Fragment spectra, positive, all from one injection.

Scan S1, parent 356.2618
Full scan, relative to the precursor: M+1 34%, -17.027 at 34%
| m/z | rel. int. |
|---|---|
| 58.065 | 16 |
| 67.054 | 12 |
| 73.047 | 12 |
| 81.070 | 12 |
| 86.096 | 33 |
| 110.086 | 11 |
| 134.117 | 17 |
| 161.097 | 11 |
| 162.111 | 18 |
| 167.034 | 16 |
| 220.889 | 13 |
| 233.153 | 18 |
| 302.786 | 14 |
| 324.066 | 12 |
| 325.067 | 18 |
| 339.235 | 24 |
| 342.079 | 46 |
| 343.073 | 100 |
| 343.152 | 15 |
Neutral losses: NH3 to 339.235. By mass alone: 86.096 C5H12N+, 81.070 C6H9+, 67.054 C5H7+, 58.065 C3H8N+. Commonly read as 86.096 (leucine or isoleucine immonium), though other structures fit. No confident formula. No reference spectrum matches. RT = 13.9 min Collision energy 32.

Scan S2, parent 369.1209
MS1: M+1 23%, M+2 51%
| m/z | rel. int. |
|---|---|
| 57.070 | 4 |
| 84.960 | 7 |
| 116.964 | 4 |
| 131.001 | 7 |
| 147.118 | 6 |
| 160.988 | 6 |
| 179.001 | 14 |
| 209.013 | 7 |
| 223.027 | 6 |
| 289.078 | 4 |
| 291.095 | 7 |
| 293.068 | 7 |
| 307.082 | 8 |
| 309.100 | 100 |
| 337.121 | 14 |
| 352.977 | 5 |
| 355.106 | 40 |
Neutral losses: C2H4O2 to 309.100. Candidate ion formulas, none certain: C17H22ClN2O5+, score 0.23. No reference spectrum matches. RT = 13.9 min Collision energy 32.

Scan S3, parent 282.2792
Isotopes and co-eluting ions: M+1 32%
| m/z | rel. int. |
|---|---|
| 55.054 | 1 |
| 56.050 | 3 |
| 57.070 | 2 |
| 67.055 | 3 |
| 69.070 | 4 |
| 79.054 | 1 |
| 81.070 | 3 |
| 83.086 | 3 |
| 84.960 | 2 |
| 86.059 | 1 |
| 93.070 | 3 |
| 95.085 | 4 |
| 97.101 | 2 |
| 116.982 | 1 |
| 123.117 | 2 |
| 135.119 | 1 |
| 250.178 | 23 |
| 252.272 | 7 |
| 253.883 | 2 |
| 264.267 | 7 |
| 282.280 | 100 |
Composition C18H36NO+; not identified further. RT = 13.9 min Collision energy 32.

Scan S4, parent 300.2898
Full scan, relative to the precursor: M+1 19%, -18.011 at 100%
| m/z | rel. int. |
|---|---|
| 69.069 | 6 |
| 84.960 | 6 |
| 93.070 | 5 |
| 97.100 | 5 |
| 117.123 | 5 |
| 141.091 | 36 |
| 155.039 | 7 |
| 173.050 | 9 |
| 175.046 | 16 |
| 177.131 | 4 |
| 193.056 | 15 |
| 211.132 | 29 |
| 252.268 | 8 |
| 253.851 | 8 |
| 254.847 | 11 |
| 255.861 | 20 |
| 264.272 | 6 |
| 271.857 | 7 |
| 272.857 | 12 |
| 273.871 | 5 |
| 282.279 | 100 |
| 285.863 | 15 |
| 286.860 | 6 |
Ion C18H38NO2+, likely [M+H]+ of C18H37NO2; structure open. Confidence 0.74. RT = 13.9 min Collision energy 32.
Peak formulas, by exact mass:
- 69.069: C5H9+
- 93.070: C7H9+
- 97.100: C7H13+
- 141.091: C8H13O2+
- 252.268: C17H34N+ (CH4O2 lost)
- 282.279: C18H36NO+ (H2O lost)

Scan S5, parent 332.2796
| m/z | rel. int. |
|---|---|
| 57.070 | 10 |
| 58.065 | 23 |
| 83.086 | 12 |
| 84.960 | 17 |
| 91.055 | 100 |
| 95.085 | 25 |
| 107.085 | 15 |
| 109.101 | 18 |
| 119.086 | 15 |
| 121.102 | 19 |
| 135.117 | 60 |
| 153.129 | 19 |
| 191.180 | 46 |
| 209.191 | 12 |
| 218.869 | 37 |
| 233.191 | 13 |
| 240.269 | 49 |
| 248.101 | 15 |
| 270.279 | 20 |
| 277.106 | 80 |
Best ion formula, uncertain: C18H38NO4+. This scan alone may not settle the call. Confidence 0.72. The spectrum may be mixed. RT = 13.9 min Collision energy 32.
Peak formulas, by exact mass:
- 57.070: C4H9+
- 58.065: C3H8N+
- 83.086: C6H11+
- 91.055: C7H7+
- 95.085: C7H11+
- 107.085: C8H11+
- 109.101: C8H13+
- 119.086: C9H11+
- 121.102: C9H13+
- 135.117: C10H15+
- 233.191: C16H25O+ (C2H13NO3 lost)
- 240.269: C16H34N+ (C2H4O4 lost)
- 270.279: C17H36NO+ (CH2O3 lost)

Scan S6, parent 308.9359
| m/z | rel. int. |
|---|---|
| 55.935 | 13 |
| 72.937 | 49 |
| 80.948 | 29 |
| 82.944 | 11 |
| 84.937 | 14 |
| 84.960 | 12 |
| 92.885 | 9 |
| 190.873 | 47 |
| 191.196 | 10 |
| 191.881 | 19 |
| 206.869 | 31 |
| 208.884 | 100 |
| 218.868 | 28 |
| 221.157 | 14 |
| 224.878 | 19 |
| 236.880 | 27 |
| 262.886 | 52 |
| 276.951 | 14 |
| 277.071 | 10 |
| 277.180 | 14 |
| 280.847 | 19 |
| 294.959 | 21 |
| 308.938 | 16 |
Likely inorganic or metal-containing ion. Confidence 0.80. The spectrum may be mixed. RT = 13.9 min Collision energy 32.

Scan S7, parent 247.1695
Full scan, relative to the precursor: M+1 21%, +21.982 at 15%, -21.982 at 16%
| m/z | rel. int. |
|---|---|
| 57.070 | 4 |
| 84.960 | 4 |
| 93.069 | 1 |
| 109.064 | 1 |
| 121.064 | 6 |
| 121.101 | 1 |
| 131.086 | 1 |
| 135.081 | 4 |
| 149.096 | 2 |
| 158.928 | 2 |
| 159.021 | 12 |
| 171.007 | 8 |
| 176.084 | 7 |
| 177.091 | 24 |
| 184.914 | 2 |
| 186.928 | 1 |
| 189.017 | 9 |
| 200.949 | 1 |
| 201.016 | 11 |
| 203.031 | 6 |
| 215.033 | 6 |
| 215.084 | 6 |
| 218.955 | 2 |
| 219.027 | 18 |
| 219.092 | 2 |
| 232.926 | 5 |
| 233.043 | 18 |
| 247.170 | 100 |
Best ion formula, uncertain: C16H23O2+. RT = 13.9 min Collision energy 32.

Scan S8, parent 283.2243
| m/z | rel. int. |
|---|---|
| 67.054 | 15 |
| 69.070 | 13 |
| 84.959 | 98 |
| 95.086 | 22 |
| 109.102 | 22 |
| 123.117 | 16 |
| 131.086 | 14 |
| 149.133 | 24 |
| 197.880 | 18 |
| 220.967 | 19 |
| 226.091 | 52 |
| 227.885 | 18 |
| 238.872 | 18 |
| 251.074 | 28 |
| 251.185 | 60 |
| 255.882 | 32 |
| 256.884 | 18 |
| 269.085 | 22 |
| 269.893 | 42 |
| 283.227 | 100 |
By mass alone: 69.070 C5H9+, 67.054 C5H7+. No confident formula. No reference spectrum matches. The spectrum may be mixed. RT = 13.9 min Collision energy 32.

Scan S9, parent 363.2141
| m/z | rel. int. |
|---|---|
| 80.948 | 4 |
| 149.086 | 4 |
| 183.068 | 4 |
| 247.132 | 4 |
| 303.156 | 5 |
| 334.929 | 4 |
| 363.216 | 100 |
Best ion formula, uncertain: C19H32NaO5+. Another ion of the same compound would help confirm this. The spectrum may be mixed. RT = 13.9 min Collision energy 32.

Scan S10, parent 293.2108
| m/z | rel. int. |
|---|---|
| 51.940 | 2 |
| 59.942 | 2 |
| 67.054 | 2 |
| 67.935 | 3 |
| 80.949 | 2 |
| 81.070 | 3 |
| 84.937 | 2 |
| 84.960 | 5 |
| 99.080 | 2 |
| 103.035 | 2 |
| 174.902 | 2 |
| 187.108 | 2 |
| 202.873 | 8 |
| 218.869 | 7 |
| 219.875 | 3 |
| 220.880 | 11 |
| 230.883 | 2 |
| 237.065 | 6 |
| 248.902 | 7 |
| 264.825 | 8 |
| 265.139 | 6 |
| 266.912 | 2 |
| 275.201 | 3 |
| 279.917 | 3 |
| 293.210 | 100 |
By mass alone: 81.070 C6H9+, 67.054 C5H7+. No confident formula. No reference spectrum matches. The spectrum may be mixed. RT = 14.0 min Collision energy 32.

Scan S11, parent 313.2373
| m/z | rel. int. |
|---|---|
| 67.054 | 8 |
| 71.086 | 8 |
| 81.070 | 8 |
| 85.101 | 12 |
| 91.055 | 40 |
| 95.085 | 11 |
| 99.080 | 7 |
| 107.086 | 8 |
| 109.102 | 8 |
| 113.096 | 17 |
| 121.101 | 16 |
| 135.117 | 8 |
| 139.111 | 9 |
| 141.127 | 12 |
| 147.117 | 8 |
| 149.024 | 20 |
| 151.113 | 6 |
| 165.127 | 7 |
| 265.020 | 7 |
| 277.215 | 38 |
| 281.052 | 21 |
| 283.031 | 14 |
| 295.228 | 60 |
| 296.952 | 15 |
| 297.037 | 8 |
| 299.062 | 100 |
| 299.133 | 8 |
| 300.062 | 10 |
Neutral losses: H2O to 295.228, 2 H2O to 277.215. By mass alone: 165.127 C11H17O+, 135.117 C10H15+, 121.101 C9H13+, 113.096 C7H13O+, 109.102 C8H13+, 107.086 C8H11+, 95.085 C7H11+, 91.055 C7H7+, 85.101 C6H13+, 81.070 C6H9+, 71.086 C5H11+, 67.054 C5H7+. Commonly read as 91.055 (benzyl or tropylium), though other structures fit. No confident formula. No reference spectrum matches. The spectrum may be mixed. RT = 14.0 min Collision energy 32.

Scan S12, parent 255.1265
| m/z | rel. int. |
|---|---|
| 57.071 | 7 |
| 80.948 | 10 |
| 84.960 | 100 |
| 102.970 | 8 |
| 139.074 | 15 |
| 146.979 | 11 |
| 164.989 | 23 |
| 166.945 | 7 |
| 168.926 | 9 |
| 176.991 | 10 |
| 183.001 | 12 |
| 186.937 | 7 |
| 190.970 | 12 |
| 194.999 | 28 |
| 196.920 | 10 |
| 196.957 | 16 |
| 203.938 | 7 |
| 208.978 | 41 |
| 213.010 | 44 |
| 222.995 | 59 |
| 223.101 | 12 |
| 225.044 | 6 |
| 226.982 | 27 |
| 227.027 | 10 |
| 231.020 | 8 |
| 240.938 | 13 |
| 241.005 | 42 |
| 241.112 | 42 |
No confident formula. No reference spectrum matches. The spectrum may be mixed. RT = 14.0 min Collision energy 32.

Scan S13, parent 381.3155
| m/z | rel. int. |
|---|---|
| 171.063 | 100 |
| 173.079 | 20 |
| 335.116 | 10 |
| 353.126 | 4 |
Composition C27H41O+; not identified further. Another ion of the same compound would help confirm this. The spectrum may be mixed. RT = 14.0 min Collision energy 32.

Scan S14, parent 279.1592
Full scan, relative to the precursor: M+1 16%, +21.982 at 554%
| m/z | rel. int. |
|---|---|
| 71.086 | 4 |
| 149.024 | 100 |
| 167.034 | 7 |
Tentatively MEHP, CCCCC(CC)COC(=O)c1ccccc1C(=O)O or a related isomer (C16H22O4, [M+H]+). Likely class: Benzene and substituted derivatives. Confidence 0.67. RT = 14.0 min Collision energy 32.
Ranked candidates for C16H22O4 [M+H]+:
- MEHP, CCCCC(CC)COC(=O)c1ccccc1C(=O)O (0.33)
- Octyl hydrogen phthalate, CCCCCCCCOC(=O)c1ccccc1C(=O)O (0.04)
- not listed (0.63)
Peak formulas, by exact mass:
- 71.086: C5H11+
- 149.024: C8H5O3+
- 167.034: C8H7O4+

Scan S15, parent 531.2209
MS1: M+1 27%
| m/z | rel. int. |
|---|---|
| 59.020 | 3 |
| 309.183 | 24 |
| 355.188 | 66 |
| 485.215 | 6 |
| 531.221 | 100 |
Ion C26H36NaO10+, likely [M+Na]+ of C26H36O10; structure open. Confidence 0.88. RT = 14.0 min Collision energy 32.
Peak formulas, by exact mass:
- 309.183: C19H26NaO2+
- 355.188: C20H28NaO4+
- 485.215: C25H34NaO8+ (CH2O2 lost)
- 531.221: C26H36NaO10+ (precursor)

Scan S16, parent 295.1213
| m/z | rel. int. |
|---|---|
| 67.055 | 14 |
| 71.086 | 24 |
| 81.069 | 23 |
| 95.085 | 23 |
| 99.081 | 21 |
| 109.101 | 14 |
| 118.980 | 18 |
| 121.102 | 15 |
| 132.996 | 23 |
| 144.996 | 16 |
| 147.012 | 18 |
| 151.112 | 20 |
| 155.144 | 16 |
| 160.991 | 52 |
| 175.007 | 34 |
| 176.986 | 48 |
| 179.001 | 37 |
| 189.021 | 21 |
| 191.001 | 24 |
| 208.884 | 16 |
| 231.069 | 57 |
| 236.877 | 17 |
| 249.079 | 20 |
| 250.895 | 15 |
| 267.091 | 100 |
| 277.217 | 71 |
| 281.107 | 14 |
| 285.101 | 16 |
Neutral losses: C2H4 to 267.091. By mass alone: 151.112 C10H15O+, 121.102 C9H13+, 109.101 C8H13+, 95.085 C7H11+, 81.069 C6H9+, 71.086 C5H11+, 67.055 C5H7+. No confident formula. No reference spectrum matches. The spectrum may be mixed. RT = 14.0 min Collision energy 32.

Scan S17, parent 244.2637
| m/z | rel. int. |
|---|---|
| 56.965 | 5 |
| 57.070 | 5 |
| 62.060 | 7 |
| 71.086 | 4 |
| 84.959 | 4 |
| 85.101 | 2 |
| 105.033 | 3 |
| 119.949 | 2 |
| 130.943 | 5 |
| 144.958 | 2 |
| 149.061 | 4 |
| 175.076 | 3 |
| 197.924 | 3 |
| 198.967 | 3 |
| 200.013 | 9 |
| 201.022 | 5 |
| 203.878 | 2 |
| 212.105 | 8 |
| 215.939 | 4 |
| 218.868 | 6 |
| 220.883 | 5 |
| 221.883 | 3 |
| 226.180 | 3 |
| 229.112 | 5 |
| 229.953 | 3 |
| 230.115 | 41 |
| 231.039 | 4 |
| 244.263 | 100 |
Composition C15H34NO+; not identified further. This scan alone may not settle the call. The spectrum may be mixed. RT = 14.0 min Collision energy 32.

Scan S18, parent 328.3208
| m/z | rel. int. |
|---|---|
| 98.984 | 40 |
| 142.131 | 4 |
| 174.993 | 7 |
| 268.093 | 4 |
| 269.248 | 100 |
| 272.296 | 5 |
Best ion formula, uncertain: C20H42NO2+. Confidence 0.77. The spectrum may be mixed. RT = 14.0 min Collision energy 32.
Ranked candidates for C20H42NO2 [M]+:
- trimethyl(2-pentadecanoyloxyethyl)azanium, CCCCCCCCCCCCCCC(=O)OCC[N+](C)(C)C (0.20)
- not listed (0.80)
Peak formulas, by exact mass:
- 269.248: C17H33O2+ (C3H9N lost)
- 272.296: C17H38NO+ (C3H4O lost)

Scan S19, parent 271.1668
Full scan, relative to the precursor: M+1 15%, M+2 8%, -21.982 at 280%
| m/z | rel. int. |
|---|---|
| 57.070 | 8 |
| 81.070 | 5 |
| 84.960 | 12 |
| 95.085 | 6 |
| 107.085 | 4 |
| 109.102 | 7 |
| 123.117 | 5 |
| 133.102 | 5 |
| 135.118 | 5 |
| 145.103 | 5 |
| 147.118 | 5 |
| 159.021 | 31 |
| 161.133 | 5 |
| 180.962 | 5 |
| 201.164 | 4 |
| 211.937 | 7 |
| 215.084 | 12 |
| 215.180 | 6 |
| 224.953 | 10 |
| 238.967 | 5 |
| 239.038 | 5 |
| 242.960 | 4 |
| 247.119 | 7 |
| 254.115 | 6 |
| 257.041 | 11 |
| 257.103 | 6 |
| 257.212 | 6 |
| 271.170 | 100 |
By mass alone: 161.133 C12H17+, 123.117 C9H15+, 109.102 C8H13+, 107.085 C8H11+, 95.085 C7H11+, 81.070 C6H9+, 57.070 C4H9+. No confident formula. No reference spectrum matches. RT = 14.0 min Collision energy 32.

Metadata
Source: Homo sapiens
MS platform: Thermo Q Exactive HF-X Orbitrap
Run type: standard
Material: NIST SRM 1950 blood plasma
This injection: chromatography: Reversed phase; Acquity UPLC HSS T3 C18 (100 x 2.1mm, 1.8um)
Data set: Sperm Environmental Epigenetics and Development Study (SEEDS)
